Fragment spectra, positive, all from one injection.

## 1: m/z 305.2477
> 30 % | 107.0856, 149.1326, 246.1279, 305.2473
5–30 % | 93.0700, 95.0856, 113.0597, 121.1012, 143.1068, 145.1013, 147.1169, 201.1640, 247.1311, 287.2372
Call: C20H33O2+; most likely C20H32O2 as [M+H]+. No structure assigned. RT = 5.8 min.
Peak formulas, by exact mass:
  305.2473 C20H33O2+ precursor
  287.2372 C20H31O+ loss of H2O
  201.1640 C15H21+
  149.1326 C11H17+
  147.1169 C11H15+
  145.1013 C11H13+
  143.1068 C8H15O2+
  121.1012 C9H13+
  113.0597 C6H9O2+
  107.0856 C8H11+
  95.0856 C7H11+
  93.0700 C7H9+

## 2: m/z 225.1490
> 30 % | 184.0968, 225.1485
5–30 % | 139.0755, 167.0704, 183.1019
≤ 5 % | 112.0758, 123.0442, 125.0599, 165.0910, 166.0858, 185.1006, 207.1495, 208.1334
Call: Ion formula probably C13H21O3+. RT = 6.2 min

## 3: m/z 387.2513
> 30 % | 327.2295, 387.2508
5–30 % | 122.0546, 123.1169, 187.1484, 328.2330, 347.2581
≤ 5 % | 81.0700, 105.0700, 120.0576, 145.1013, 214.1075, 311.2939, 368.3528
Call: C22H36NaO4+; most likely C22H36O4 as [M+Na]+. No structure assigned. Class: Prenol lipids. RT = 7.0 min.
Peak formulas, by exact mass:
  387.2508 C22H36NaO4+ precursor
  347.2581 C22H35O3+ loss of HNaO
  327.2295 C20H32NaO2+ loss of C2H4O2
  187.1484 C14H19+
  123.1169 C9H15+

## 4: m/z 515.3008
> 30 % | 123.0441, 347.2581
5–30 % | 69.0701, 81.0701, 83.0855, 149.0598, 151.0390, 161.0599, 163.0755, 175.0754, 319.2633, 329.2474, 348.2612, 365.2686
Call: Tentatively CCCCCCCCCCCCCCCc1cc(O)cc(O)c1C(=O)Oc1cc(C)c(C(=O)O)c(O)c1 or a related isomer (C30H42O7, [M+H]+). RT = 7.2 min.
Possible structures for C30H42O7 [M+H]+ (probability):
  CCCCCCCCCCCCCCCc1cc(O)cc(O)c1C(=O)Oc1cc(C)c(C(=O)O)c(O)c1 (0.64)
  not listed (0.36)
Peak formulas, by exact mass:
  365.2686 C22H37O4+
  347.2581 C22H35O3+
  329.2474 C22H33O2+
  319.2633 C21H35O2+
  175.0754 C11H11O2+
  163.0755 C10H11O2+
  161.0599 C10H9O2+
  151.0390 C8H7O3+
  149.0598 C9H9O2+
  123.0441 C7H7O2+
  83.0855 C6H11+
  81.0701 C6H9+
  69.0701 C5H9+

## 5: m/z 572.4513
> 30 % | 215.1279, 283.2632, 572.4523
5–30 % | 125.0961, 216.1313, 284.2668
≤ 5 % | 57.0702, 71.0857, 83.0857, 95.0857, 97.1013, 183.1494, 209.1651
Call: Ion formula probably C32H62NO7+. RT = 7.4 min.
Possible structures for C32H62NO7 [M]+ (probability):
  CCCCCCCCCCCCCCCC(=O)OCC[N+](C)(CCO)CCOC(=O)CCCCCCCC(=O)O (in silico) (0.14)
  not listed (0.86)
Peak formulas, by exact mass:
  572.4523 C32H62NO7+ precursor
  283.2632 C18H35O2+
  215.1279 C11H19O4+
  125.0961 C8H13O+
  97.1013 C7H13+

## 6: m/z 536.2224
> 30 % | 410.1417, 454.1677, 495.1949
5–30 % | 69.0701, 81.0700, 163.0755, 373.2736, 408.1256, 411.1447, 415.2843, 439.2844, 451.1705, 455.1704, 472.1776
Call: Low-mass fragments fit 81.0700 C6H9+, 69.0701 C5H9+. No formula scored well. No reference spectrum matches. RT = 7.4 min

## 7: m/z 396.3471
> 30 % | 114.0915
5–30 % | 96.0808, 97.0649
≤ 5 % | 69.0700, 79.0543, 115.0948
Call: Probably FA 18:1 amide of aminocaproic acid, C24H45NO3, as [M+H]+. RT = 7.4 min.
Peak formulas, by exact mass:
  114.0915 C6H12NO+
  97.0649 C6H9O+
  96.0808 C6H10N+

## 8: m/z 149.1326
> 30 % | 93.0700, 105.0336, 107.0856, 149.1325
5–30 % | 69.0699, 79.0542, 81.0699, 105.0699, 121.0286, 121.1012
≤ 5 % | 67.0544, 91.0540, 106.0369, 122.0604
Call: Composition C11H17+; not identified further. RT = 8.2 min.
Peak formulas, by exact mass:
  149.1325 C11H17+ precursor
  121.1012 C9H13+ loss of C2H4
  107.0856 C8H11+ loss of C3H6
  105.0699 C8H9+ loss of C3H8
  93.0700 C7H9+ loss of C4H8
  91.0540 C7H7+ loss of C4H10
  81.0699 C6H9+ loss of C5H8
  79.0542 C6H7+ loss of C5H10
  69.0699 C5H9+ loss of C6H8
  67.0544 C5H7+ loss of C6H10

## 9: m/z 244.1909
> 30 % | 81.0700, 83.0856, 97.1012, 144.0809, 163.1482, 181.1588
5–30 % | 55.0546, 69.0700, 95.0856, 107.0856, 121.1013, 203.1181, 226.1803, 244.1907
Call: C13H26NO3+; most likely C13H25NO3 as [M+H]+. No structure assigned. Class: Fatty Acyls. RT = 8.4 min.
Possible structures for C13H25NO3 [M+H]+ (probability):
  13-amino-13-oxotridecanoic acid, NC(=O)CCCCCCCCCCCC(=O)O (in silico) (0.13)
  not listed (0.87)
Peak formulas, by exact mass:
  244.1907 C13H26NO3+ precursor
  226.1803 C13H24NO2+ loss of H2O
  181.1588 C12H21O+ loss of CH5NO2
  163.1482 C12H19+ loss of CH7NO3
  121.1013 C9H13+
  107.0856 C8H11+
  97.1012 C7H13+
  95.0856 C7H11+
  83.0856 C6H11+
  81.0700 C6H9+
  69.0700 C5H9+
  55.0546 C4H7+

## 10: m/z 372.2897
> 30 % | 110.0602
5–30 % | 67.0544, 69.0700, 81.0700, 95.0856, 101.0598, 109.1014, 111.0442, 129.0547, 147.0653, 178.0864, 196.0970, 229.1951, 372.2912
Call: C24H38NO2+; most likely C24H37NO2 as [M+H]+. No structure assigned. RT = 8.5 min.
Peak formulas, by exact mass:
  372.2912 C24H38NO2+ precursor
  229.1951 C17H25+
  178.0864 C10H12NO2+
  111.0442 C6H7O2+
  110.0602 C6H8NO+
  109.1014 C8H13+
  101.0598 C5H9O2+
  95.0856 C7H11+
  81.0700 C6H9+
  69.0700 C5H9+
  67.0544 C5H7+

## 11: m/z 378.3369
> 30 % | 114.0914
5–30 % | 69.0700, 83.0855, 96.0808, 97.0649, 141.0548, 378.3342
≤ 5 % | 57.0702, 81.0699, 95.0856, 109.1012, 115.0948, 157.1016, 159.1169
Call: Ion formula probably C24H44NO2+. RT = 8.7 min.
Peak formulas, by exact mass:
  378.3342 C24H44NO2+ precursor
  114.0914 C6H12NO+
  97.0649 C6H9O+
  96.0808 C6H10N+
  83.0855 C6H11+
  69.0700 C5H9+
  57.0702 C4H9+

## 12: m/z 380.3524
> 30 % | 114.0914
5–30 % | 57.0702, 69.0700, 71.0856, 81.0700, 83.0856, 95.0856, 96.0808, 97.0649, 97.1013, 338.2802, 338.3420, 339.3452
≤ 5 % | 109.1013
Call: Ion formula probably C24H46NO2+. RT = 9.2 min.
Possible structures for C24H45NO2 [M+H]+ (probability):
  1-octadecanoylazepan-2-one, CCCCCCCCCCCCCCCCCC(=O)N1CCCCCC1=O (0.10)
  not listed (0.90)
Peak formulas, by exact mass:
  338.3420 C22H44NO+ loss of C2H2O
  114.0914 C6H12NO+
  109.1013 C8H13+
  97.1013 C7H13+
  97.0649 C6H9O+
  96.0808 C6H10N+
  95.0856 C7H11+
  83.0856 C6H11+
  81.0700 C6H9+
  71.0856 C5H11+
  69.0700 C5H9+
  57.0702 C4H9+

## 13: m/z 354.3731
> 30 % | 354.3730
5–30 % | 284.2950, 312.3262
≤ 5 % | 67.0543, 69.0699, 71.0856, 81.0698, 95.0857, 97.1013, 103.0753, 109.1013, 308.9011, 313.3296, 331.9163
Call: Ion formula probably C23H48NO+. RT = 9.6 min.
Peak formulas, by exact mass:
  354.3730 C23H48NO+ precursor
  312.3262 C20H42NO+ loss of C3H6
  284.2950 C18H38NO+ loss of C5H10
  109.1013 C8H13+
  97.1013 C7H13+
  95.0857 C7H11+
  81.0698 C6H9+
  71.0856 C5H11+
  69.0699 C5H9+
  67.0543 C5H7+

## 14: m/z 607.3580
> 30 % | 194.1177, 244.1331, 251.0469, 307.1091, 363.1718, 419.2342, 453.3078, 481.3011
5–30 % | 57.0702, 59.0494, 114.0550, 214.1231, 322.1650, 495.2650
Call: Low-mass fragments fit 114.0550 C5H8NO2+, 59.0494 C3H7O+, 57.0702 C4H9+. No formula scored well. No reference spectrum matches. RT = 9.6 min

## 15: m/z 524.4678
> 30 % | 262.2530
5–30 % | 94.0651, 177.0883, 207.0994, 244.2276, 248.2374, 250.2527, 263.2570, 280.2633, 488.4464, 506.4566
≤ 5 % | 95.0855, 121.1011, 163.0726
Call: Tentatively the lipid Cer 32:2;O3 (C32H61NO4, [M+H]+). RT = 9.6 min.
Peak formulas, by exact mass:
  506.4566 C32H60NO3+ loss of H2O
  488.4464 C32H58NO2+ loss of 2 H2O
  280.2633 C18H34NO+
  262.2530 C18H32N+
  250.2527 C17H32N+
  248.2374 C17H30N+
  244.2276 C14H30NO2+
  121.1011 C9H13+
  95.0855 C7H11+
  94.0651 C6H8N+

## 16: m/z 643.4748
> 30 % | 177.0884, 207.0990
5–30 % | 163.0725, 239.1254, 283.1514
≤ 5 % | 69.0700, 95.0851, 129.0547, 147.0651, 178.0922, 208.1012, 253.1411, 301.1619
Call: No formula scored well. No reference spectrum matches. RT = 10.1 min

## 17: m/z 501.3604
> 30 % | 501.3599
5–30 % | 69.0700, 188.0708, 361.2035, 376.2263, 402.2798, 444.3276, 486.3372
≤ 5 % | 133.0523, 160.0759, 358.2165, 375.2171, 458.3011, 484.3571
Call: Low-mass fragments fit 69.0700 C5H9+. No formula scored well. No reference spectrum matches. RT = 10.1 min

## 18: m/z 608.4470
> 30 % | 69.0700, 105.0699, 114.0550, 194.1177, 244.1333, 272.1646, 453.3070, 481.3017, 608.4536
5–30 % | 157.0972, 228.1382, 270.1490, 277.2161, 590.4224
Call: Low-mass fragments fit 157.0972 C7H13N2O2+, 114.0550 C5H8NO2+, 105.0699 C8H9+, 69.0700 C5H9+. Candidate ion formulas, none certain: C30H62N3O9+ (score 0.13, explains 81%). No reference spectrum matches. RT = 10.2 min

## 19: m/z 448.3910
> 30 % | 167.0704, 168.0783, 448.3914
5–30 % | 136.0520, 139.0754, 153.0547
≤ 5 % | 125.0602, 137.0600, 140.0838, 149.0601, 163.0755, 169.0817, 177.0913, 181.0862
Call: Low-mass fragments fit 167.0704 C9H11O3+, 153.0547 C8H9O3+. Candidate ion formulas, none certain: C25H55NO3P+ (score 0.11, explains 93%). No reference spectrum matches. RT = 11.0 min

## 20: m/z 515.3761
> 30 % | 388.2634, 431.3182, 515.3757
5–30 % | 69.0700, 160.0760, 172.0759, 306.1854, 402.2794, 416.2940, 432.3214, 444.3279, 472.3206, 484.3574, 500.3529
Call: Low-mass fragments fit 69.0700 C5H9+. No formula scored well. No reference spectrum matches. RT = 11.1 min

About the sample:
Organism: Alternaria
MS platform: Q Exactive
This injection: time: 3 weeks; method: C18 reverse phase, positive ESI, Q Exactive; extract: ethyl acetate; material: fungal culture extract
Study: Chemical and Genetic Fungal Diversity
MassIVE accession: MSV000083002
